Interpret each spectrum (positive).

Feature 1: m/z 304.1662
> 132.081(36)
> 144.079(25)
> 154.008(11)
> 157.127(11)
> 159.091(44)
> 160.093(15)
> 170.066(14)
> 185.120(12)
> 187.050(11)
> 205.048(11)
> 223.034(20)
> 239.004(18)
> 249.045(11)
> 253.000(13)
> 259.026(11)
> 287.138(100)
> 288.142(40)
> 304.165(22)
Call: C16H22N3O3+; most likely C16H21N3O3 as [M+H]+. No structure assigned. Confidence 0.81. Retention 131 s.
Structure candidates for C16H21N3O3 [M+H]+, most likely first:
- tryptophylvaline, CC(C)C(NC(=O)C(N)Cc1c[nH]c2ccccc12)C(=O)O (39%)
- CCOC(=O)CCNC(=O)C(N)Cc1c[nH]c2ccccc12 (4%)
- CCCC(NC(=O)C(N)Cc1c[nH]c2ccccc12)C(=O)O (in silico) (4%)
- CCCN(CC(=O)O)C(=O)C(N)Cc1c[nH]c2ccccc12 (3%)
- other (50%)
Peak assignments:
- 132.081 = C9H10N+
- 159.091 = C10H11N2+
- 187.050 = C10H7N2O2+
- 287.138 = C16H19N2O3+ (loss of NH3)
- 304.165 = C16H22N3O3+ (precursor)

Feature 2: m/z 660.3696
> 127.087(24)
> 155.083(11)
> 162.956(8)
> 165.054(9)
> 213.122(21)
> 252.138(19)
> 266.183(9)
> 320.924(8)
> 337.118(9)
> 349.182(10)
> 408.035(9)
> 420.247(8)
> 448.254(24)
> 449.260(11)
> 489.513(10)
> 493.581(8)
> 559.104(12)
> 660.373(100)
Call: C32H50N7O8+; most likely C32H49N7O8 as [M+H]+. No structure assigned. This scan alone may not settle the call. Confidence 0.85. Retention 132 s.
Structure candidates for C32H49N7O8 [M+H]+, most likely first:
- CC(C)C(NC(=O)C1CCCN1C(=O)C1CCCN1C(=O)C1CCCN1C(=O)CN)C(=O)N1CCCC1C(=O)N1CCCC1C(=O)O (in silico) (12%)
- other (88%)
Peak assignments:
- 127.087 = C6H11N2O+
- 155.083 = C7H11N2O2+
- 165.054 = C9H9O3+
- 252.138 = C17H18NO+
- 266.183 = C9H24N5O4+
- 660.373 = C32H50N7O8+ (precursor)

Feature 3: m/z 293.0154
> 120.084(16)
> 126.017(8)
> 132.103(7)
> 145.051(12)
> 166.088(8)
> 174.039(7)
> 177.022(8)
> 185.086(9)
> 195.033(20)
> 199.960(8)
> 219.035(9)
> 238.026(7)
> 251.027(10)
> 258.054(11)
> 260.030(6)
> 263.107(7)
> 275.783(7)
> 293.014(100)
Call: Ion formula probably C9H10N4NaO2S2+. This scan alone may not settle the call. Retention 136 s.

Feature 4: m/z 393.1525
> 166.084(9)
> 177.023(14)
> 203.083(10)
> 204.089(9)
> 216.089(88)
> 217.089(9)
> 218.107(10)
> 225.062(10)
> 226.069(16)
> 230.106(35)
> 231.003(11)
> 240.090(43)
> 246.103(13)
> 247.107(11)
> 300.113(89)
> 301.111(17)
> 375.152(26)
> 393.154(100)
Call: Ion formula probably C16H21N6O6+. This scan alone may not settle the call. Confidence 0.71. Retention 137 s.
Structure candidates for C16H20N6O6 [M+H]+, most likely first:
- COC(=O)NC(C(=O)OC)C(O)Cc1c(C)nc2n(C)c3nc[nH]c3c(=O)n12 (31%)
- other (69%)
Peak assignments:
- 203.083 = C11H11N2O2+
- 225.062 = C8H9N4O4+
- 247.107 = C13H15N2O3+
- 393.154 = C16H21N6O6+ (precursor)

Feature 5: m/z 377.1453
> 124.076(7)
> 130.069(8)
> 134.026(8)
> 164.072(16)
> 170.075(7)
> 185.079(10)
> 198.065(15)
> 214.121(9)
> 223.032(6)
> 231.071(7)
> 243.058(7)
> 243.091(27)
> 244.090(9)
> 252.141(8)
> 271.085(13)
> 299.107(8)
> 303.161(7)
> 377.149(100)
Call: The ion is C17H21N4O6+. This scan alone may not settle the call. Retention 139 s.

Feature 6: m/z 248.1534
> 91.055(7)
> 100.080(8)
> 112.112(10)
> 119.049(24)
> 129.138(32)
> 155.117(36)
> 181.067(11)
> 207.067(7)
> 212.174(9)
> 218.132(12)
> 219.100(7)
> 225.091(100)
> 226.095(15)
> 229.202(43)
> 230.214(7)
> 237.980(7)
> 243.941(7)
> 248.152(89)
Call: Small ions: 129.138 C7H17N2+, 112.112 C7H14N+. Retention 142 s.

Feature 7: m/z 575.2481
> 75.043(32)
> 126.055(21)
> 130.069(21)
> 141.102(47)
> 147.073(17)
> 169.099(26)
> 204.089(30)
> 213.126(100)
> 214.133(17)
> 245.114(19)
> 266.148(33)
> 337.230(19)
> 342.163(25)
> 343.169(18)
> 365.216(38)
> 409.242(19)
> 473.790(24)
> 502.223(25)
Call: Small ions: 75.043 C3H7O2+. Retention 143 s.

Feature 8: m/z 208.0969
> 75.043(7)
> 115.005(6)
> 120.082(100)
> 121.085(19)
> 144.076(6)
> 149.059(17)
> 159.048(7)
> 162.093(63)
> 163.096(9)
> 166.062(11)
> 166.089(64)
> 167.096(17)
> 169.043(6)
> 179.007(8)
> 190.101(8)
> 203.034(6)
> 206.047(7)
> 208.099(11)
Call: C11H14NO3+; most likely C11H13NO3 as [M+H]+. No structure assigned. This scan alone may not settle the call. Confidence 0.87. Retention 149 s.
Structure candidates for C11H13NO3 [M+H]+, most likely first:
- N-acetylphenylalanine, CC(=O)NC(Cc1ccccc1)C(=O)O (26%)
- other (74%)
Peak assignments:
- 75.043 = C3H7O2+
- 120.082 = C8H10N+ (loss of C3H4O3)
- 149.059 = C9H9O2+ (loss of C2H5NO)
- 162.093 = C10H12NO+ (loss of CH2O2)
- 208.099 = C11H14NO3+ (precursor)

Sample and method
Sample origin: Homo sapiens
Acquired on: impact
Study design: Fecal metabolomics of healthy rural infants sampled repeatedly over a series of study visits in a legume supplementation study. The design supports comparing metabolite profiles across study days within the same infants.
Clinical group: healthy
Time: day 6
Material: feces
Method: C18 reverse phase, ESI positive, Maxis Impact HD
Extract: ethanol-water (9:1)
Title: Malawi Legume Study
MassIVE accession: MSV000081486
